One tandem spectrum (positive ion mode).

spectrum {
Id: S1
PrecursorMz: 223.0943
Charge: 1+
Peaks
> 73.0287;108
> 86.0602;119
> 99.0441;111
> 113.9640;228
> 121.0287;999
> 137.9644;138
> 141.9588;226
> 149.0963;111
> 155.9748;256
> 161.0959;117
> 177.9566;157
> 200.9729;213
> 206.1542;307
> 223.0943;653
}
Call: Ion formula probably C10H16NaO4+. This scan alone may not settle the call. It comes off at 1.9 min.

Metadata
Species: Homo sapiens
Mass spectrometer: Q Exactive
Study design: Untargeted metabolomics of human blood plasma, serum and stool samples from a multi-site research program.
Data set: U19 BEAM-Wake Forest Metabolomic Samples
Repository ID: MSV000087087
